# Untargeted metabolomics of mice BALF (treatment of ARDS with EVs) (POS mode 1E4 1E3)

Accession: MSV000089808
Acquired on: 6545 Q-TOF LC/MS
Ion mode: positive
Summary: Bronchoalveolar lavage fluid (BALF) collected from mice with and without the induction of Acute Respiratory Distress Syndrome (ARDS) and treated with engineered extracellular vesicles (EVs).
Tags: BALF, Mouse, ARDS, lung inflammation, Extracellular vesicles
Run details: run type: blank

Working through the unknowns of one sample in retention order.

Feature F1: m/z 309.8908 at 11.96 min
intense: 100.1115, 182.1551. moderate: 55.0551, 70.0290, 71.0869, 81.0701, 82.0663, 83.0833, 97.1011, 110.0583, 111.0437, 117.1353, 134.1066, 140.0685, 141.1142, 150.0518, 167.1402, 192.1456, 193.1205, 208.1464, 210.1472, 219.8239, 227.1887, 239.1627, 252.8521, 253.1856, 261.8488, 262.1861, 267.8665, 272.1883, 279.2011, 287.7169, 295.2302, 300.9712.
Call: No confident match or formula.

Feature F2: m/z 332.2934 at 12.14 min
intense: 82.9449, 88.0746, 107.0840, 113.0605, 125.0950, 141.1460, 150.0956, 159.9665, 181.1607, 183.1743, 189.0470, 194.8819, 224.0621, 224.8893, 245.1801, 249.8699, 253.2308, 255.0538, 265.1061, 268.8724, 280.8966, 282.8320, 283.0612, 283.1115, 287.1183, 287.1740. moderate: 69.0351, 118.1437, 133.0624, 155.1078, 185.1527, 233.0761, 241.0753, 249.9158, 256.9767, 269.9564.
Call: No annotation.

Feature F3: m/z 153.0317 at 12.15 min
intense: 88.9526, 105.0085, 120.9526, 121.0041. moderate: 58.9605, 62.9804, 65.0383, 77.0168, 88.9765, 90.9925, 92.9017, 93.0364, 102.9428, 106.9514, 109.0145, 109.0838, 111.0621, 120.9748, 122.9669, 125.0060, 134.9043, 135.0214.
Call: Best ion formula, uncertain: C4H10O4P+. Some main peaks are unassigned, so the spectrum may be mixed.

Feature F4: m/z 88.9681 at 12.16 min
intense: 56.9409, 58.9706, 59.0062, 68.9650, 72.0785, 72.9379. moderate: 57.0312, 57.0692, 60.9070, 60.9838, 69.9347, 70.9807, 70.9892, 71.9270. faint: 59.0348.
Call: Mass differences fit CH4O to 56.9409.

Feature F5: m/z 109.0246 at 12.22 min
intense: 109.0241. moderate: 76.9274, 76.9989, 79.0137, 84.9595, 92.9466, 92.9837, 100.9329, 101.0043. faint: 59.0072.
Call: Mass differences fit CH2O to 79.0137, CH4O to 76.9989.

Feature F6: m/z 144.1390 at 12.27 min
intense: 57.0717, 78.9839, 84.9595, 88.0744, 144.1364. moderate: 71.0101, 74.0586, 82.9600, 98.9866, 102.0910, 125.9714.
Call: Likely formula C8H17NO ([M+H]+, ion C8H18NO+). Some main peaks are unassigned, so the spectrum may be mixed.

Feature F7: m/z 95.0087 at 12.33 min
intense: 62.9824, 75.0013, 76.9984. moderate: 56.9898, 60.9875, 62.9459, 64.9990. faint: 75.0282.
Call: Mass differences fit H2O to 76.9984, HF to 75.0013, CH2O to 64.9990, CH4O to 62.9824.

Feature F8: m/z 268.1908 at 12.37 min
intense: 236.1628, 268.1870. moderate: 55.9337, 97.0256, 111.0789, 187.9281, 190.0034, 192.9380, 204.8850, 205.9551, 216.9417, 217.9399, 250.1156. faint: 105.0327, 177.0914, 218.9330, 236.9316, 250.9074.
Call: Candidate ion formulas, none certain: C15H26NO3+ (26% of fragment height). Mass differences fit CH4O to 236.1628.

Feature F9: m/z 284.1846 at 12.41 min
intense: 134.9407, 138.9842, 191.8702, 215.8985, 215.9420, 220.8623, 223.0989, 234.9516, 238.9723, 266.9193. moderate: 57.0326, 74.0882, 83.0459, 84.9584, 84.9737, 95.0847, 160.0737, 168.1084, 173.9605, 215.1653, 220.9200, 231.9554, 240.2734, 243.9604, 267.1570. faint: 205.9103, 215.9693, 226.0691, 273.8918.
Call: Mass differences fit NH3 to 267.1570.

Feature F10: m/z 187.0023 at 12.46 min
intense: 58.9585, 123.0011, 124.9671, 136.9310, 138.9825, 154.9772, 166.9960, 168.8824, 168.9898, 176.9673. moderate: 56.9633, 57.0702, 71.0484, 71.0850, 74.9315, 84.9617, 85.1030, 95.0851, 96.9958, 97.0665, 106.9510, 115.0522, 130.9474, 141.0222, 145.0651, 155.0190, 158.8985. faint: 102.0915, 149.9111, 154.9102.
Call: Mass differences fit HF to 166.9960.

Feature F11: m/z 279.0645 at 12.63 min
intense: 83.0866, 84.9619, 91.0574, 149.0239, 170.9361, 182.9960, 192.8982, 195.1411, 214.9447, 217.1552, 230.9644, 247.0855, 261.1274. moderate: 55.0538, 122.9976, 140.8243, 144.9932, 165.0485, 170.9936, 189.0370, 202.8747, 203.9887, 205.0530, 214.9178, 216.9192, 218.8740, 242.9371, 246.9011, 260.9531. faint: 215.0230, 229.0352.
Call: Not annotated.

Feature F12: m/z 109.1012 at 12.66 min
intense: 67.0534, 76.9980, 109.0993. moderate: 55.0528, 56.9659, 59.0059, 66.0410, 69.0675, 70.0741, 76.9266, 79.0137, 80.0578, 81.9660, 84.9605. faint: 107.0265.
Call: Mass differences fit C3H6 to 67.0534.

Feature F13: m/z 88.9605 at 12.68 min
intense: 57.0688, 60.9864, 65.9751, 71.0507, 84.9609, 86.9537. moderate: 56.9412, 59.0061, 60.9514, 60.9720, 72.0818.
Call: Reads as inorganic or metal-containing ion. Confidence 0.80.

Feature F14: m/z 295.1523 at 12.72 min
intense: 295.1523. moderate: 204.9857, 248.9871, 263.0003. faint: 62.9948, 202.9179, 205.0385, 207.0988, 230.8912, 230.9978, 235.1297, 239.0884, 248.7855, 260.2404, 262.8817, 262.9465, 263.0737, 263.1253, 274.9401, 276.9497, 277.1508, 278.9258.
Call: Mass differences fit CH4O to 263.1253, C2H4O2 to 235.1297.

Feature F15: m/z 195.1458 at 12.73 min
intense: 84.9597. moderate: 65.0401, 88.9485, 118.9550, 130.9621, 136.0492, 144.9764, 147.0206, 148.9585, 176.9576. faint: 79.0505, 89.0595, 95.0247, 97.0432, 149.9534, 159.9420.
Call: Best ion formula, uncertain: C9H20N2NaO+. This ion alone may not settle the call. Some main peaks are unassigned, so the spectrum may be mixed.
